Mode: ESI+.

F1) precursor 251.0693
234.0428:6[C8H12NO5S+] 215.0484:15[C8H11N2O3S+] 211.9402:7 206.0923:10 188.0373:6[C7H10NO3S+] 172.9523:6 170.0641:8 169.0606:100[C7H9N2O3+] 162.0216:9[C5H8NO3S+] 150.0582:11[C5H12NO2S+] 146.0268:29[C5H8NO2S+] 137.0457:21 136.0756:21[C8H10NO+] 136.0504:18 130.0500:7[C5H8NO3+] 125.0711:23[C6H9N2O+] 114.0376:8[C5H8NS+] 113.0600:7[C6H9O2+] 112.0217:41[C5H6NS+] 111.0442:7[C6H7O2+] 102.0553:8[C4H8NO2+] 100.0219:31[C4H6NS+] 91.8872:6 84.0449:10[C4H6NO+] 74.0606:17[C3H8NO+] 72.0814:6[C4H10N+] 71.0496:6[C4H7O+] 70.0659:14[C4H8N+]
Interpretation: C8H15N2O5S+; most likely C8H14N2O5S as [M+H]+. No structure assigned. Likely class: Carboxylic acids and derivatives. A better scan would help confirm this. (p = 0.89). Elutes at 21 s.

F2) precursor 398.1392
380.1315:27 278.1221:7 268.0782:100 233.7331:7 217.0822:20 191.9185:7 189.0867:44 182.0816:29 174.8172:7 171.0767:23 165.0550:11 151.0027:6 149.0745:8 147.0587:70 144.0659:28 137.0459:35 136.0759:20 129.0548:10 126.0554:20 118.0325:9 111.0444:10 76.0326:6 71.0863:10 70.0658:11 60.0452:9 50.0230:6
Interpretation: Small ions: 171.0767 C7H11N2O3+, 144.0659 C6H10NO3+, 137.0459 C5H5N4O+, 136.0759 C8H10NO+, 129.0548 C6H9O3+, 126.0554 C6H8NO2+, 111.0444 C6H7O2+. Elutes at 34 s.

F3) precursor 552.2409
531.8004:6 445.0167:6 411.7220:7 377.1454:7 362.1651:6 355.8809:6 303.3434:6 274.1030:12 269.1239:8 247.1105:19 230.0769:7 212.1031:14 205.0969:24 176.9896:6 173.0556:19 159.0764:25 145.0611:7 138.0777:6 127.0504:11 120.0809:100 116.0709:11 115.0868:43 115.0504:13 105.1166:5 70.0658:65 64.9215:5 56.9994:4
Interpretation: Small ions: 173.0556 C6H9N2O4+, 159.0764 C6H11N2O3+, 145.0611 C5H9N2O3+, 138.0777 C5H8N5+, 127.0504 C5H7N2O2+, 120.0809 C8H10N+, 116.0709 C5H10NO2+, 115.0868 C5H11N2O+, 115.0504 C4H7N2O2+. Elutes at 38 s.

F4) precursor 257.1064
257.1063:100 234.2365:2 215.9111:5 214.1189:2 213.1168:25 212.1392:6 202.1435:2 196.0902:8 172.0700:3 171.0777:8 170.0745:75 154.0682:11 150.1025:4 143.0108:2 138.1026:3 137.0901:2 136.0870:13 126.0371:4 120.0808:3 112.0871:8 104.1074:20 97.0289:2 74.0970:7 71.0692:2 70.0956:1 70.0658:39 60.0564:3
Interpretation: Losses from the precursor: CO2 to 213.1168. Small ions: 150.1025 C8H12N3+, 136.0870 C7H10N3+, 112.0871 C5H10N3+, 104.1074 C5H14NO+, 74.0970 C4H12N+. Elutes at 41 s.

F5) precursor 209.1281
205.9270:20 204.9691:6 203.9382:4 200.7755:5 192.1015:14[C11H14NO2+] 187.9166:50 165.1383:11[C10H17N2+] 151.0390:7 149.1156:12 149.0596:33[C9H9O2+] 148.1120:100[C10H14N+] 145.1108:4 133.0885:5 123.0807:5[C8H11O+] 122.0964:5[C8H12N+] 116.0706:7[C5H10NO2+] 105.0338:13[C7H5O+] 101.8941:4 96.0812:9[C6H10N+] 95.0495:4 94.0654:4[C6H8N+] 91.8885:4 84.0813:9[C5H10N+] 70.0658:40[C4H8N+] 68.0382:3 53.9690:3
Interpretation: Best ion formula, uncertain: C11H17N2O2+. (p = 0.89). Elutes at 67 s.

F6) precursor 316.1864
300.1931:5 204.0442:4 201.1230:8[C9H17N2O3+] 173.1282:50[C8H17N2O2+] 169.8956:4 123.0494:4 121.8516:4 117.0741:11 116.0708:100[C5H10NO2+] 115.9111:3 91.8883:8 87.0558:5[C3H7N2O+] 86.0970:16[C5H12N+] 77.0636:4 70.0657:14[C4H8N+] 69.0167:3 60.0452:4[C2H6NO+]
Interpretation: C14H26N3O5+; most likely C14H25N3O5 as [M+H]+. No structure assigned. Likely class: Carboxylic acids and derivatives. (p = 0.98). Elutes at 97 s.
Structure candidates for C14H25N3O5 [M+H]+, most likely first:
Ser-Ile-Pro, CCC(C)C(NC(=O)C(N)CO)C(=O)N1CCCC1C(=O)O: 22%
Ser-Leu-Pro, CC(C)CC(NC(=O)C(N)CO)C(=O)N1CCCC1C(=O)O: 17%
other: 61%

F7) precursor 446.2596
375.7760:6 327.3401:7 311.2213:6 287.1691:8 269.1602:11[C11H25O7+] 248.2573:7 202.0818:9[C7H12N3O4+] 193.8728:6 173.1285:14[C8H17N2O2+] 161.9546:6 155.1180:11[C8H15N2O+] 138.1792:6 136.9779:5 133.0859:21[C6H13O3+] 129.1023:12[C6H13N2O+] 124.0021:5 120.0809:24[C8H10N+] 103.0394:46[C4H7O3+] 91.8885:8 89.0601:40[C4H9O2+] 87.1002:7 87.0445:23[C4H7O2+] 86.0969:100[C5H12N+] 86.0161:5 84.0812:5[C5H10N+] 70.0658:31[C4H8N+] 60.0451:4[C2H6NO+]
Interpretation: C19H36N5O7+; most likely C19H35N5O7 as [M+H]+. No structure assigned. (p = 0.77). Elutes at 152 s.

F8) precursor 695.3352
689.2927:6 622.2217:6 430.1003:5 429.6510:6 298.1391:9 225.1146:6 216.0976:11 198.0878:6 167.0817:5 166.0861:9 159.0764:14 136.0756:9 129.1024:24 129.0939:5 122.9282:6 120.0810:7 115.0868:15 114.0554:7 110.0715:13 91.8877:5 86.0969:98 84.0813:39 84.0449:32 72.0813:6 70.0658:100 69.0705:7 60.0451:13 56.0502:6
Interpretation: Small ions: 167.0817 C8H11N2O2+, 159.0764 C6H11N2O3+, 136.0756 C8H10NO+, 129.1024 C6H13N2O+, 120.0810 C8H10N+, 115.0868 C5H11N2O+, 114.0554 C5H8NO2+, 110.0715 C5H8N3+, 86.0969 C5H12N+, 84.0813 C5H10N+, 84.0449 C4H6NO+, 72.0813 C4H10N+. Elutes at 161 s.

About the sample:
Organism: Homo sapiens
Mass spectrometer: Q Exactive
Study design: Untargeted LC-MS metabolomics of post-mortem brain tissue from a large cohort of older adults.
Run details: material: brain tissue
Dataset: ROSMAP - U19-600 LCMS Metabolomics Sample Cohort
Tags: brain
